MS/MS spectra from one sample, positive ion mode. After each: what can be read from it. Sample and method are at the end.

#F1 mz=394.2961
85.0280:54[C4H5O2+] 86.0319:7 91.0538:6[C7H7+] 95.0843:5 121.1014:6[C9H13+] 132.0111:6 144.1045:7 333.2067:9 392.2835:22 394.2971:100[C23H40NO4+ precursor]
Result: The ion is C23H40NO4+. This scan alone may not settle the call. Eluted at 270 s.

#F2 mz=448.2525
79.0543:30[C6H7+] 81.0692:27[C6H9+] 91.0537:30[C7H7+] 93.0695:32[C7H9+] 105.0701:24[C8H9+] 117.0702:26[C9H9+] 119.0855:26[C9H11+] 122.0275:100[C3H8NO2S+] 131.0850:35[C10H11+] 445.3746:38
Result: Tentative composition C25H38NO4S+. Eluted at 271 s.

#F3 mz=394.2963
81.0714:7 85.0286:72[C4H5O2+] 86.0311:5 93.0697:13[C7H9+] 95.0855:6[C7H11+] 119.0874:6 133.0995:5 231.1784:5 392.2825:19 394.2976:100[C23H40NO4+ precursor]
Result: The ion is C23H40NO4+. This scan alone may not settle the call. Eluted at 271 s.

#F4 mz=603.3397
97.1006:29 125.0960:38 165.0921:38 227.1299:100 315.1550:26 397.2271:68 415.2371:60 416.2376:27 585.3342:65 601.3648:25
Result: Tentative composition C30H51O12+. This scan alone may not settle the call. Eluted at 271 s.

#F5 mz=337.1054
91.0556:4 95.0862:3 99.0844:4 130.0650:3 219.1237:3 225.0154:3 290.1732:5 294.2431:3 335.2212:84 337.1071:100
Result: Tentative composition C18H18NaO5+. This scan alone may not settle the call. Eluted at 272 s.

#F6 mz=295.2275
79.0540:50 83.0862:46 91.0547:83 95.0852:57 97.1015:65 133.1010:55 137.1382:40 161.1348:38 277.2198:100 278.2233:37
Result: The ion is C18H31O3+. Eluted at 272 s.

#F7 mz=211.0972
91.0556:6 105.0343:52[C7H5O+] 135.0784:5 149.0152:5 149.0610:100[C9H9O2+] 150.0661:11 151.0712:4 161.0465:4 168.0790:6 194.0955:4
Result: Likely formula C11H14O4 ([M+H]+, ion C11H15O4+). This scan alone may not settle the call. Eluted at 272 s.
Possible structures for C11H14O4 [M+H]+ (probability): 2-(2-Hydroxyethoxy)ethyl benzoate, O=C(OCCOCCO)c1ccccc1 (0.36); 2-(methoxymethoxy)ethyl benzoate, COCOCCOC(=O)c1ccccc1 (0.03); other (0.61)

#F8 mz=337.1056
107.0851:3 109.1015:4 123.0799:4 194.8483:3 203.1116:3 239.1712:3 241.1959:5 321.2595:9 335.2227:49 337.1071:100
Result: Tentative composition C18H18NaO5+. This scan alone may not settle the call. Eluted at 274 s.

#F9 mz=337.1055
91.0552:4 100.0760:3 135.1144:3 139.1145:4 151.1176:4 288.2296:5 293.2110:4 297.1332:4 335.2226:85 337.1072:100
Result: The ion is C18H18NaO5+. This ion alone may not settle the call. Eluted at 277 s.

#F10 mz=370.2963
85.0278:100[C4H5O2+] 95.0862:5[C7H11+] 105.0700:6[C8H9+] 123.1112:4 144.1049:3 171.1121:4 311.2240:12 313.2579:5 340.1683:3 370.2957:84[C21H40NO4+ precursor]
Result: The ion is C21H40NO4+. This scan alone may not settle the call. Eluted at 277 s.

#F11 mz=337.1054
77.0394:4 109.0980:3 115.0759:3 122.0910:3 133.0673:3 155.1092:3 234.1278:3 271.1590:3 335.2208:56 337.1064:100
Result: The ion is C18H18NaO5+. This ion alone may not settle the call. Eluted at 278 s.

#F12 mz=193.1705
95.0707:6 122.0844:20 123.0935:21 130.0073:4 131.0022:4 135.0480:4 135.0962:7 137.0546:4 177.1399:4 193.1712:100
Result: Tentative composition C12H21N2+. Eluted at 278 s.

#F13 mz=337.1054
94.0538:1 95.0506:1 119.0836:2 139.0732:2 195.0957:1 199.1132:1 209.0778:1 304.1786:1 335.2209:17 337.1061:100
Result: Tentative composition C18H18NaO5+. Eluted at 279 s.

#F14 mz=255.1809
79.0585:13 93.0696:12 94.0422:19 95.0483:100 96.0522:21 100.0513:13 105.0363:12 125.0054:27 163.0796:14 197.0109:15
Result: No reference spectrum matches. No confident formula. Eluted at 286 s.

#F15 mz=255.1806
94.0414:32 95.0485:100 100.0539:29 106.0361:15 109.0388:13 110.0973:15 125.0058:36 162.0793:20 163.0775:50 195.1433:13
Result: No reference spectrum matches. No confident formula. Low-mass fragments fit 110.0973 C7H12N+. Eluted at 287 s.

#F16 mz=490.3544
79.0539:3[C6H7+] 85.0281:22[C4H5O2+] 91.0543:3[C7H7+] 104.1070:4[C5H14NO+] 144.1027:3[C7H14NO2+] 145.0482:3 184.0760:4[C12H10NO+] 334.0968:9 487.2904:5 490.3540:100[C29H48NO5+ precursor]
Result: Tentatively the lipid CAR 22:5;O (C29H47NO5, [M+H]+). Eluted at 288 s.

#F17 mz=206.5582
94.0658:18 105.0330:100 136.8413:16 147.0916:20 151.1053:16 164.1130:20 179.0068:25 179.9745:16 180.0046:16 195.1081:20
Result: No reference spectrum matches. No confident formula. Eluted at 288 s.

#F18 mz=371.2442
85.0277:71[C4H5O2+] 97.1008:21[C7H13+] 105.0334:15[C7H5O+] 125.0964:71[C8H13O+] 127.1121:96[C8H15O+] 149.0595:42[C9H9O2+] 171.1013:25[C9H15O3+] 189.1129:62[C9H17O4+] 227.1289:29[C12H19O4+] 371.2442:100[C20H35O6+ precursor]
Result: Tentative composition C20H35O6+. This scan alone may not settle the call. Eluted at 289 s.

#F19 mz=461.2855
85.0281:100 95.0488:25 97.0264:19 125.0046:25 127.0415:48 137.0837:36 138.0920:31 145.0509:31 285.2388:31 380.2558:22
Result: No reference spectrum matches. No confident formula. Low-mass fragments fit 138.0920 C8H12NO+, 85.0281 C4H5O2+. Eluted at 289 s.

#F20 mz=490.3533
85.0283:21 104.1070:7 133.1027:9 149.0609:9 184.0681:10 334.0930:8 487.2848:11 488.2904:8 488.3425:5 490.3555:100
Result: Tentative composition C29H48NO5+. Eluted at 289 s.

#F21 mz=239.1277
97.0605:8 105.0334:100[C7H5O+] 117.0935:8 133.1036:8 151.1126:11[C10H15O+] 163.0756:41[C10H11O2+] 164.0831:8 209.1193:7 218.1042:7 221.1943:11
Result: Tentative composition C13H19O4+. Likely class: Benzene and substituted derivatives. Eluted at 290 s.

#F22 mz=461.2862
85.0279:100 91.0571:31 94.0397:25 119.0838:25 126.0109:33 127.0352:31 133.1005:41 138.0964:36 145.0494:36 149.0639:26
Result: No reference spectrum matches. No confident formula. Low-mass fragments fit 94.0397 C4H4N3+, 85.0279 C4H5O2+. Eluted at 291 s.

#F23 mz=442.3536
79.0536:2[C6H7+] 85.0282:33[C4H5O2+] 86.0946:3 95.0867:3[C7H11+] 125.0048:3 144.1042:4 145.0494:4[C6H9O4+] 187.1499:2 440.3442:4 442.3535:100[C25H48NO5+ precursor]
Result: Tentative composition C25H48NO5+. Likely class: Fatty Acyls. Eluted at 294 s.

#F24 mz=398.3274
85.0281:49[C4H5O2+] 86.0322:2 97.1016:2 237.2205:2 337.2558:2 339.2556:13 340.2616:2 383.2978:3 396.3181:2 398.3282:100[C23H44NO4+ precursor]
Result: The ion is C23H44NO4+. Likely class: Fatty Acyls. This scan alone may not settle the call. Eluted at 295 s.

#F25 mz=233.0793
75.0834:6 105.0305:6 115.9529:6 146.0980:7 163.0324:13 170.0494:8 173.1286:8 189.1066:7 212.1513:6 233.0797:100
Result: Tentative composition C11H14NaO4+. This scan alone may not settle the call. Eluted at 296 s.

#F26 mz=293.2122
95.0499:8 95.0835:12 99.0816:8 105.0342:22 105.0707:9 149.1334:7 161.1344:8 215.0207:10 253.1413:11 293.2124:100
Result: The ion is C18H29O3+. Eluted at 298 s.

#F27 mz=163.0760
84.9607:3 91.0536:5[C7H7+] 105.0335:34[C7H5O+] 109.0642:4[C7H9O+] 119.0494:54[C8H7O+] 120.0493:5 128.0246:4 137.0965:11 147.1085:8 163.0761:100[C10H11O2+ precursor]
Result: The ion is C10H11O2+. This scan alone may not settle the call. Eluted at 301 s.
Possible structures for C10H10O2 [M+H]+ (probability): Benzoylacetone, CC(=O)CC(=O)c1ccccc1 (0.13); other (0.87)

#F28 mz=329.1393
91.0549:3 105.0331:18[C7H5O+] 105.0614:1 119.0499:20[C8H7O+] 120.0564:2 149.0603:100[C9H9O2+] 150.0625:6 160.9929:2 163.0768:29 164.0813:6
Result: Tentatively 2-(2-benzoyloxyethoxy)ethyl 4-methylbenzoate, Cc1ccc(C(=O)OCCOCCOC(=O)c2ccccc2)cc1 (C19H20O5, [M+H]+). Likely class: Benzene and substituted derivatives. Eluted at 301 s.
Possible structures for C19H20O5 [M+H]+ (probability): 2-(2-benzoyloxyethoxy)ethyl 4-methylbenzoate, Cc1ccc(C(=O)OCCOCCOC(=O)c2ccccc2)cc1 (0.61); other (0.39)

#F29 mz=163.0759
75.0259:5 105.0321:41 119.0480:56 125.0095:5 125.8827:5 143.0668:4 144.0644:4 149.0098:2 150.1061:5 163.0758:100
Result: The ion is C10H11O2+. This scan alone may not settle the call. Eluted at 302 s.

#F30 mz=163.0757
91.0540:8[C7H7+] 93.0608:4 105.0332:36[C7H5O+] 106.0365:3 119.0492:53[C8H7O+] 120.0554:5 125.8936:4 147.1017:4 149.0747:5 163.0760:100[C10H11O2+ precursor]
Result: The ion is C10H11O2+. This scan alone may not settle the call. Eluted at 303 s.
Possible structures for C10H10O2 [M+H]+ (probability): Benzoylacetone, CC(=O)CC(=O)c1ccccc1 (0.13); other (0.87)

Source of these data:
Species: Homo sapiens
Instrument: maXis
Sample: material: stool; clinical group: rotavirus vaccine responder; extract: ethanol extraction; recent antibiotic use: Never
Dataset: CMI - UVA Fecal Metabolomics 10.11.2018
